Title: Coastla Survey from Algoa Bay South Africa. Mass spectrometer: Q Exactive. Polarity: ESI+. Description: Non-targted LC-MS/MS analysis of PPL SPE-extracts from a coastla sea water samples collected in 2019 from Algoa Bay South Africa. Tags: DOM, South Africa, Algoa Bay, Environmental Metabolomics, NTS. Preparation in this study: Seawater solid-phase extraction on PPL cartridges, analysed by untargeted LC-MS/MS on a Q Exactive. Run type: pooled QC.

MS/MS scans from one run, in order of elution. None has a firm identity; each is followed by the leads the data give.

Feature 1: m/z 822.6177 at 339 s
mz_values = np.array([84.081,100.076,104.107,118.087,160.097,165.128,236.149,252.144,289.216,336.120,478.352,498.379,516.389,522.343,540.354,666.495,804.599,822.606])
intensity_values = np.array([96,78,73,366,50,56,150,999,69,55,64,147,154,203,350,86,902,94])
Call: Fragments with one fitting formula: 165.128 C11H17O+, 160.097 C7H14NO3+, 118.087 C5H12NO2+, 104.107 C5H14NO+, 100.076 C5H10NO+, 84.081 C5H10N+. No formula scored well. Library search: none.

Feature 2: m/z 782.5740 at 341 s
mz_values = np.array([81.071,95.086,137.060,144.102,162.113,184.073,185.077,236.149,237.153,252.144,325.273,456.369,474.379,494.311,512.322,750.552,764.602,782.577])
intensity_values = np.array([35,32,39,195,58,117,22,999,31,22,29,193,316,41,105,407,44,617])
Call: Losses from the precursor: CH4O to 750.552. Fragments with one fitting formula: 162.113 C7H16NO3+, 144.102 C7H14NO2+. No formula scored well. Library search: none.

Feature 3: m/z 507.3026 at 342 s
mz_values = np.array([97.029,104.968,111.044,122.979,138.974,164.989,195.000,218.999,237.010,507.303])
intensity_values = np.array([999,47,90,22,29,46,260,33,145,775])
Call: Fragments with one fitting formula: 111.044 C6H7O2+, 97.029 C5H5O2+. Ranked ion formulas (unconfirmed): C22H43N4O9+ 0.30. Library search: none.

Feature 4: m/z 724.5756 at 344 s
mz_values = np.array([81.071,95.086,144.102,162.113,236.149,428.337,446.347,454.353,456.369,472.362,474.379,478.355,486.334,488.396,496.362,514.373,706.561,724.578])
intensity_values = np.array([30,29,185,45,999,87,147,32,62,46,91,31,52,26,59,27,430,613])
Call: Ranked ion formulas (unconfirmed): C42H78NO8+ 0.73. The first would be C42H77NO8 as [M+H]+. If C42H78NO8+: fragments: 706.561 C42H76NO7+, 496.362 C28H50NO6+, 474.379 C26H52NO6+, 472.362 C26H50NO6+, 456.369 C26H50NO5+, 446.347 C24H48NO6+, 428.337 C24H46NO5+, 236.149 C10H22NO5+, 162.113 C7H16NO3+, 144.102 C7H14NO2+. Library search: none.

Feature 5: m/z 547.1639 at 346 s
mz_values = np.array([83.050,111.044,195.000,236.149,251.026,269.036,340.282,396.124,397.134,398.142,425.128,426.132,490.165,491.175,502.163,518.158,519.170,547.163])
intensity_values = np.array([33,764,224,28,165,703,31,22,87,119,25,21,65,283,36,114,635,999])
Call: Losses from the precursor: CO to 519.170. Fragments with one fitting formula: 111.044 C6H7O2+. No formula scored well. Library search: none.

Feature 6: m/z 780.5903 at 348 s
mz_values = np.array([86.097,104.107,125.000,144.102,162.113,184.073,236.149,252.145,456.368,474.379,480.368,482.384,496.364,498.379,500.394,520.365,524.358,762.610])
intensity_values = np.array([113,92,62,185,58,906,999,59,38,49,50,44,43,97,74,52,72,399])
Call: Ion formula probably C45H83NO7P+.

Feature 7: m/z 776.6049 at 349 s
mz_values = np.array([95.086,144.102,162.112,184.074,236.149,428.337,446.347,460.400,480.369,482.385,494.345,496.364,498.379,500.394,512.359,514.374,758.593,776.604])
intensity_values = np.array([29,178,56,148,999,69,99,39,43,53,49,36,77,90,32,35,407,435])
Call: Losses from the precursor: H2O to 758.593. Fragments with one fitting formula: 144.102 C7H14NO2+. No formula scored well. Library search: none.

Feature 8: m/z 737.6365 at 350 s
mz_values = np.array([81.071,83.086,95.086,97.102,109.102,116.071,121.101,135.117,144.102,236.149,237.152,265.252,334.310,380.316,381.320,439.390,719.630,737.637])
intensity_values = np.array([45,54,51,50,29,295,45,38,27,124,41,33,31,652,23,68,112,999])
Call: Fragments with one fitting formula: 135.117 C10H15+, 121.101 C9H13+, 116.071 C5H10NO2+, 97.102 C7H13+, 95.086 C7H11+, 83.086 C6H11+, 81.071 C6H9+. No formula scored well. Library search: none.

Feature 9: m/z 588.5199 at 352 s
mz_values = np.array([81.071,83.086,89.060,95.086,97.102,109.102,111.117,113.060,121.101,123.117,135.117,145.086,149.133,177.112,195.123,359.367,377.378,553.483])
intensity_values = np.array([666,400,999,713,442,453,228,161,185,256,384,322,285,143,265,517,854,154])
annotation = ["C6H9+","C6H11+","","C7H11+","C7H13+","C8H13+","C8H15+","C6H9O2+","C9H13+","C9H15+","C10H15+","C7H13O3+","C11H17+","","C8H19O5+","","","C34H65O5+ (H2O + NH3 lost)"]
Call: C34H70NO6+; most likely C34H66O6 as [M+NH4]+. No structure assigned. (p = 0.87)

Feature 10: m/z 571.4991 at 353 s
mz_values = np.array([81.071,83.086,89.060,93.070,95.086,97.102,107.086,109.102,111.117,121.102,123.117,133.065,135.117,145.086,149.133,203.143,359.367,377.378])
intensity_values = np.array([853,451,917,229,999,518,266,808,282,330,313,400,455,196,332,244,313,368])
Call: Fragments with one fitting formula: 149.133 C11H17+, 145.086 C7H13O3+, 135.117 C10H15+, 123.117 C9H15+, 121.102 C9H13+, 111.117 C8H15+, 109.102 C8H13+, 107.086 C8H11+, 97.102 C7H13+, 95.086 C7H11+, 93.070 C7H9+, 89.060 C4H9O2+, 83.086 C6H11+, 81.071 C6H9+. Often a marker: 89.060 (polyethylene glycol unit); isomers are possible. No formula scored well. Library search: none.

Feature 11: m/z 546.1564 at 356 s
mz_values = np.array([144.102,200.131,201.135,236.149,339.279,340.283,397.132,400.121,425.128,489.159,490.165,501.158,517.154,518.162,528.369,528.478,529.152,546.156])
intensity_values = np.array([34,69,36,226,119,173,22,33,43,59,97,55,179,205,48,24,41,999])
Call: Losses from the precursor: CO to 518.162. Fragments with one fitting formula: 144.102 C7H14NO2+. No formula scored well. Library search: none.

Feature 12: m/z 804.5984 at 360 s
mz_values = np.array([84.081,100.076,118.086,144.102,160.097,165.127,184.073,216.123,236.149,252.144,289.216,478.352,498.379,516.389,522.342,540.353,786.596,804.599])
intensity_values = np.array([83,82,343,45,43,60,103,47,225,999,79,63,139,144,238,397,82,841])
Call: Fragments with one fitting formula: 118.086 C5H12NO2+, 100.076 C5H10NO+, 84.081 C5H10N+. No formula scored well. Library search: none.

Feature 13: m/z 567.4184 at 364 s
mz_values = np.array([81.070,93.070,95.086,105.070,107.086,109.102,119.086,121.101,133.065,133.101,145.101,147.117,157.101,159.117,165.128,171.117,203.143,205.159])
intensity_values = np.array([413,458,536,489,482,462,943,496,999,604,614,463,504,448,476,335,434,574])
annotation = ["C6H9+","C7H9+","C7H11+","C8H9+","C8H11+","C8H13+","C9H11+","C9H13+","C9H9O+","C10H13+","C11H13+","C11H15+","C12H13+","C12H15+","C11H17O+","C13H15+","C14H19O+","C14H21O+"]
Call: Tentatively 4'-hydroxyechinenone, CC(C=CC=C(C)C=CC1=C(C)C(=O)CCC1(C)C)=CC=CC=C(C)C=CC=C(C)C=CC1=C(C)C(O)CCC1(C)C or a related isomer (C40H54O2, [M+H]+). (p = 0.51).
Ranked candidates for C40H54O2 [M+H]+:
3'-Hydroxyechinenone, CC(C=CC=C(C)C=CC1=C(C)CC(O)CC1(C)C)=CC=CC=C(C)C=CC=C(C)C=CC1=C(C)C(=O)CCC1(C)C, p=0.17
4'-hydroxyechinenone, CC(C=CC=C(C)C=CC1=C(C)C(=O)CCC1(C)C)=CC=CC=C(C)C=CC=C(C)C=CC1=C(C)C(O)CCC1(C)C, p=0.10
CC(C=CC=C(C)C=CC1=C(C)C(=O)CCC1(C)C)=CC=CC=C(C)C=CC=C(C)C=CC1=C(C)CCC(O)C1(C)C, p=0.04
not listed, p=0.69

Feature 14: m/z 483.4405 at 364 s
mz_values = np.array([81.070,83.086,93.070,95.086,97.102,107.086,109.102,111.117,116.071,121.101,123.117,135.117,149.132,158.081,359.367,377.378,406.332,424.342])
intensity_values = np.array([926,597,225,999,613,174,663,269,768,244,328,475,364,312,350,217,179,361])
annotation = ["C6H9+","C6H11+","C7H9+","C7H11+","C7H13+","C8H11+","C8H13+","C8H15+","","C9H13+","C9H15+","C10H15+","C11H17+","","","C26H49O+ (C4H10O3 lost)","",""]
Call: C30H59O4+; most likely C30H58O4 as [M+H]+. No structure assigned. Class: Glycerolipids. (p = 0.86)

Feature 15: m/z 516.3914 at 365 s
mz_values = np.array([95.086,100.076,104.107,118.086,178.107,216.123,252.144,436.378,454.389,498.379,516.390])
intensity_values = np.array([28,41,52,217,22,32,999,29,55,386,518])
annotation = ["","C5H10NO+","C5H14NO+","C5H12NO2+","","","C10H22NO6+","","C27H52NO4+ (CH2O3 lost)","C28H52NO6+ (H2O lost)","precursor"]
Call: Tentatively LDGCC 18:1, CCCCCCCCC=CCCCCCCCC(=O)OCC(O)COC(OCC[N+](C)(C)C)C(=O)[O-] or a related isomer (C28H53NO7, [M+H]+). (p = 0.70).
Ranked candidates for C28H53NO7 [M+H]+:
LDGCC 18:1, CCCCCCCCC=CCCCCCCCC(=O)OCC(O)COC(OCC[N+](C)(C)C)C(=O)[O-], p=0.14
not listed, p=0.86

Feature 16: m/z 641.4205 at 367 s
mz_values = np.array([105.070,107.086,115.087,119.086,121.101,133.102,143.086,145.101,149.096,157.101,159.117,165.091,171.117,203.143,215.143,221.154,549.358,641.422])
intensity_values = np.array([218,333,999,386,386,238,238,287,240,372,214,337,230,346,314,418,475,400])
annotation = ["C8H9+","C8H11+","","C9H11+","C9H13+","C10H13+","C11H11+","C11H13+","C10H13O+","C12H13+","C12H15+","C10H13O2+","C13H15+","C14H19O+","C15H19O+","C14H21O2+","C35H49O5+ (C7H8 lost)","precursor"]
Call: Composition C42H57O5+; not identified further. (p = 0.95).
Ranked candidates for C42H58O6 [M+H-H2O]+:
Fucoxanthin, CC(=O)OC1CC(C)(C)C(=C=CC(C)=CC=CC(C)=CC=CC=C(C)C=CC=C(C)C(=O)CC23OC2(C)CC(O)CC3(C)C)C(C)(O)C1, p=0.23
not listed, p=0.77

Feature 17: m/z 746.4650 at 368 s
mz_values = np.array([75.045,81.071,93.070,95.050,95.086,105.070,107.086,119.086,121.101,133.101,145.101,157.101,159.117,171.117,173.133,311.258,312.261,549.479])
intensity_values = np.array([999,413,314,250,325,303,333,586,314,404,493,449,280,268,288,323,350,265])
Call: Fragments with one fitting formula: 173.133 C13H17+, 171.117 C13H15+, 159.117 C12H15+, 157.101 C12H13+, 145.101 C11H13+, 133.101 C10H13+, 121.101 C9H13+, 119.086 C9H11+, 107.086 C8H11+, 105.070 C8H9+, 95.086 C7H11+, 95.050 C6H7O+, 93.070 C7H9+, 81.071 C6H9+, 75.045 C3H7O2+. No formula scored well. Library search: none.

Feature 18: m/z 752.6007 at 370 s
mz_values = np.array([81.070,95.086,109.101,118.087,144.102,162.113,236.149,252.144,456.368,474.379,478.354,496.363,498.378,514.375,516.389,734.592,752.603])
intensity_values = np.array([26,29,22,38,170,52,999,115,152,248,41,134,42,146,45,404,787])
annotation = ["","","","","C7H14NO2+","C7H16NO3+","C10H22NO5+","C10H22NO6+","C26H50NO5+","C26H52NO6+","C28H48NO5+","C28H50NO6+","C28H52NO6+","C28H52NO7+","C28H54NO7+","C44H80NO7+ (H2O lost)","precursor"]
Call: Ion formula probably C44H82NO8+. (p = 0.73)

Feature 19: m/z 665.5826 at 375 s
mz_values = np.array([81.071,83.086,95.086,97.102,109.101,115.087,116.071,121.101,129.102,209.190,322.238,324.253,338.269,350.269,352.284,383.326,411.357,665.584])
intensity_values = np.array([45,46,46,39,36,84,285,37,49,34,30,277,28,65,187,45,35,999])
annotation = ["C6H9+","C6H11+","C7H11+","C7H13+","C8H13+","C5H11N2O+","C5H10NO2+","C9H13+","C6H13N2O+","C14H25O+","C19H32NO3+","C19H34NO3+","C20H36NO3+","C21H36NO3+","C21H38NO3+","C22H43N2O3+","C24H47N2O3+","precursor"]
Call: Ion formula probably C40H77N2O5+. (p = 0.58).
Ranked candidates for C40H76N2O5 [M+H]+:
CCCCCCC=CCCCCCCCC(=O)OC(CCCCCCCCCC)CCCCCCCC(=O)NC(CCCN)C(=O)O, p=0.15
CCCCCCCCCCCCCC(CC(=O)NC(CCCN)C(=O)O)OC(=O)CCCCCCCCCC1CC1CCCCCC, p=0.08
CCCCCCCCCC=CCCCCCCCC(=O)OC(CCCCCCCC)CCCCCCC(=O)NC(CCCN)C(=O)O, p=0.06
not listed, p=0.71

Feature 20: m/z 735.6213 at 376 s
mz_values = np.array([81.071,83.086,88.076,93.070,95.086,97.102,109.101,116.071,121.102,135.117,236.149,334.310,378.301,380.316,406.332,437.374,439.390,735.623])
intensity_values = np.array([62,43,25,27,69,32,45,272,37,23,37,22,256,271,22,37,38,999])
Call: Fragments with one fitting formula: 135.117 C10H15+, 121.102 C9H13+, 116.071 C5H10NO2+, 109.101 C8H13+, 97.102 C7H13+, 95.086 C7H11+, 93.070 C7H9+, 88.076 C4H10NO+, 83.086 C6H11+, 81.071 C6H9+. No formula scored well. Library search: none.

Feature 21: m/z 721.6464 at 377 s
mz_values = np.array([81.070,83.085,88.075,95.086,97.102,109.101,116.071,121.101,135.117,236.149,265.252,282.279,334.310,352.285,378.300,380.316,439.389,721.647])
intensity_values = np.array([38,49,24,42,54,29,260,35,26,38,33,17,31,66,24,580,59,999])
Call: Fragments with one fitting formula: 121.101 C9H13+, 116.071 C5H10NO2+, 109.101 C8H13+, 97.102 C7H13+, 95.086 C7H11+, 83.085 C6H11+, 81.070 C6H9+. Ranked ion formulas (unconfirmed): C44H85N2O5+ 0.27. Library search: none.

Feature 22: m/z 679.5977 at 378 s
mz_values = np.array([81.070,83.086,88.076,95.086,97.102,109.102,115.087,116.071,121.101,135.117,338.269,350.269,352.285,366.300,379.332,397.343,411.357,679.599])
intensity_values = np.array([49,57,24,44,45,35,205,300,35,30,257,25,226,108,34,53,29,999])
annotation = ["C6H9+","C6H11+","C4H10NO+","C7H11+","C7H13+","C8H13+","C5H11N2O+","C5H10NO2+","C9H13+","C10H15+","C20H36NO3+","C21H36NO3+","C21H38NO3+","C22H40NO3+","C23H43N2O2+","C23H45N2O3+","C24H47N2O3+","precursor"]
Call: Ion formula probably C41H79N2O5+. (p = 0.59).
Ranked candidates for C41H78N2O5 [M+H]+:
CCCCCCCCC=CCCCCCCCC(=O)OC(CCCCCCCCC)CCCCCCCC(=O)NC(CCCN)C(=O)O, p=0.13
CCCCCCCCC=CCCCCCCCC(=O)OC(CCCCCCCCCCCCCCC)CC(=O)NC(CCCN)C(=O)O (in silico), p=0.04
not listed, p=0.83

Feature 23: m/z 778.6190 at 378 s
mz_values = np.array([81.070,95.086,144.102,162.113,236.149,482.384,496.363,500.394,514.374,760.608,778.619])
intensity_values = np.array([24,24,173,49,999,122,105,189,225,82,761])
annotation = ["","","C7H14NO2+","C7H16NO3+","C10H22NO5+","C28H52NO5+","C28H50NO6+","C28H54NO6+","C28H52NO7+","C46H82NO7+ (H2O lost)","precursor"]
Call: Ion formula probably C46H84NO8+.

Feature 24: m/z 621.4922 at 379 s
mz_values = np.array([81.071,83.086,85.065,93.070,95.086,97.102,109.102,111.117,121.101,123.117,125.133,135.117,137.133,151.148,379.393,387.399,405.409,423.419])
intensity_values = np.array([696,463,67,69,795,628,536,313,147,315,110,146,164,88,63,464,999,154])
annotation = ["C6H9+","C6H11+","C5H9O+","C7H9+","C7H11+","C7H13+","C8H13+","C8H15+","C9H13+","C9H15+","C9H17+","C10H15+","C10H17+","C11H19+","C26H51O+","","","C28H55O2+ (C6H14O7 lost)"]
Call: Composition C34H69O9+; not identified further. (p = 0.99)

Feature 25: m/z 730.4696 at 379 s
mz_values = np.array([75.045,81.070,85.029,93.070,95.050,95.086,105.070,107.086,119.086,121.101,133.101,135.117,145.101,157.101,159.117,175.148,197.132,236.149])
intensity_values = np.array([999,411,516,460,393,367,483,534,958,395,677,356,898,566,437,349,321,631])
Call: Fragments with one fitting formula: 159.117 C12H15+, 157.101 C12H13+, 145.101 C11H13+, 135.117 C10H15+, 133.101 C10H13+, 121.101 C9H13+, 119.086 C9H11+, 107.086 C8H11+, 105.070 C8H9+, 95.086 C7H11+, 95.050 C6H7O+, 93.070 C7H9+, 85.029 C4H5O2+, 81.070 C6H9+, 75.045 C3H7O2+. Ranked ion formulas (unconfirmed): C45H64NO7+ 0.12. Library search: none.
